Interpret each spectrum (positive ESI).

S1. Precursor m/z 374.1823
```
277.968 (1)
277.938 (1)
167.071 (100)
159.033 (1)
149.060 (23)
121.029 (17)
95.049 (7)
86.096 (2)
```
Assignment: Ion formula probably C17H28NO8+. tR 1.5 min.
Peak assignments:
95.049 C6H7O+
121.029 C7H5O2+
149.060 C9H9O2+
167.071 C9H11O3+

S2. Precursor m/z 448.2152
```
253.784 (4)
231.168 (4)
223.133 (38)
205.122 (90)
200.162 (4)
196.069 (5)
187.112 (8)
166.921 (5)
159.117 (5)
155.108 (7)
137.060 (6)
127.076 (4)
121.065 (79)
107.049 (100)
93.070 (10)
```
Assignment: By mass alone: 159.117 C12H15+, 155.108 C9H15O2+, 121.065 C8H9O+, 107.049 C7H7O+, 93.070 C7H9+. tR 1.5 min.

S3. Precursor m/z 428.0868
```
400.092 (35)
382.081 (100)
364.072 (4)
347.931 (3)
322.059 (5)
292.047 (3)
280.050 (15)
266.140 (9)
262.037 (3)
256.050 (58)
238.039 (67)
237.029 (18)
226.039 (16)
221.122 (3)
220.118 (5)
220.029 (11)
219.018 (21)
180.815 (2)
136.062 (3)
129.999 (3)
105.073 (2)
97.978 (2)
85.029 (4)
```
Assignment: Losses from the precursor: CO to 400.092, CH2O2 to 382.081. tR 0.6 min.

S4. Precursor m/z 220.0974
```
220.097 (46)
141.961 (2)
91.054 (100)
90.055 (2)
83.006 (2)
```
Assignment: Ion formula probably C12H14NO3+. tR 1.1 min.
Peak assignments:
91.054 C7H7+ (loss of C5H7NO3)
220.097 C12H14NO3+ precursor

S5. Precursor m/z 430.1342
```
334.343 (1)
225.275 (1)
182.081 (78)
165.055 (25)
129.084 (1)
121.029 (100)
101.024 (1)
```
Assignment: Candidate ion formulas, none certain: C18H24NO11+ (89% of fragment height). The first would be C18H20O11 as [M+NH4]+. If C18H24NO11+: main product ions: 182.081 C9H12NO3+, 165.055 C9H9O3+, 121.029 C7H5O2+. tR 1.5 min.

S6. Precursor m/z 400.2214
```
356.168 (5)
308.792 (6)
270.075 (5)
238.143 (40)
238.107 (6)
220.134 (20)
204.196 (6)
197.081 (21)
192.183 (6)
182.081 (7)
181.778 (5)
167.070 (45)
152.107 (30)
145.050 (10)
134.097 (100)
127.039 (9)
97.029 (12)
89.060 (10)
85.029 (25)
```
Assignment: By mass alone: 152.107 C9H14NO+, 134.097 C9H12N+, 127.039 C6H7O3+, 97.029 C5H5O2+, 89.060 C4H9O2+, 85.029 C4H5O2+. tR 0.6 min.

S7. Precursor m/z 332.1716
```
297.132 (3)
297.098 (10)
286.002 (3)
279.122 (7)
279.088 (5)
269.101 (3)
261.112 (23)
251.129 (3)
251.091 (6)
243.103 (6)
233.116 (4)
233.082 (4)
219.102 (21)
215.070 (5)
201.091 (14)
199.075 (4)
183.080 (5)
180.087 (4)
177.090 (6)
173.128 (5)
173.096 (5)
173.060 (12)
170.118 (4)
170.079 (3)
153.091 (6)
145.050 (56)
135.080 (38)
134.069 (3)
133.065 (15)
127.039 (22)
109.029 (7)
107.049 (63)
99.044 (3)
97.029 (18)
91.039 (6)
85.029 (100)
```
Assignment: Tentatively OCCCc1ccc(OC2OC(CO)C(O)C(O)C2O)cc1 or a related isomer (C15H22O7, [M+NH4]+). tR 1.8 min.
Candidates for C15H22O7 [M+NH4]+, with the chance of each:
OCCCc1ccc(OC2OC(CO)C(O)C(O)C2O)cc1, p=15%
OCC1OC(OCCCc2ccc(O)cc2)C(O)C(O)C1O, p=4%
something else, p=81%
Peak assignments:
85.029 C4H5O2+
91.039 C3H7O3+
97.029 C5H5O2+
107.049 C7H7O+
109.029 C6H5O2+
127.039 C6H7O3+
133.065 C9H9O+ (loss of C6H17NO6)
135.080 C9H11O+ (loss of C6H15NO6)
145.050 C6H9O4+ (loss of C9H17NO3)
153.091 C9H13O2+ (loss of C6H13NO5)
170.118 C9H16NO2+ (loss of C6H10O5)
173.060 C11H9O2+ (loss of C4H17NO5)
173.096 C12H13O+ (loss of C3H13NO6)
177.090 C11H13O2+ (loss of C4H13NO5)
180.087 C6H14NO5+ (loss of C9H12O2)
183.080 C13H11O+ (loss of C2H15NO6)
201.091 C13H13O2+ (loss of C2H13NO5)
215.070 C13H11O3+ (loss of C2H15NO4)
219.102 C13H15O3+ (loss of C2H11NO4)
233.082 C13H13O4+ (loss of C2H13NO3)
243.103 C15H15O3+ (loss of H11NO4)
251.091 C13H15O5+ (loss of C2H11NO2)
261.112 C15H17O4+ (loss of H9NO3)

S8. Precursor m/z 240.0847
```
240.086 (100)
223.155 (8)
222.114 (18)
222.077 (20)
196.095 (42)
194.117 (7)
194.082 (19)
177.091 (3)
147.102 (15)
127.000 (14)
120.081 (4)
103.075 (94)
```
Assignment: Likely formula C9H15NO5 ([M+Na]+, ion C9H15NNaO5+). tR 1.9 min.
Candidates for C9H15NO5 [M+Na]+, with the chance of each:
2-[(2-carboxyacetyl)amino]-3-methylpentanoic acid, CCC(C)C(NC(=O)CC(=O)O)C(=O)O (in silico), p=14%
2-[(2-carboxyacetyl)amino]-4-methylpentanoic acid, CC(C)CC(NC(=O)CC(=O)O)C(=O)O (in silico), p=4%
something else, p=82%
Peak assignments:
103.075 C5H11O2+ (loss of C4H4NNaO3)
127.000 C3H4NaO4+ (loss of C6H11NO)
147.102 C7H15O3+ (loss of C2NNaO2)
196.095 C8H15NNaO3+ (loss of CO2)
240.086 C9H15NNaO5+ precursor

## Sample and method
Species: Cucumis melo
Acquired on: Q Exactive
Study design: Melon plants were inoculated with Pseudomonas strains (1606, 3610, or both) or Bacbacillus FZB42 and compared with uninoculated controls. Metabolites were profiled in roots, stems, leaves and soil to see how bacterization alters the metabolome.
Material: stem 5
Treatment: Bacillus FZB42
Project: bacterized plants
Tags: Bacterized plants
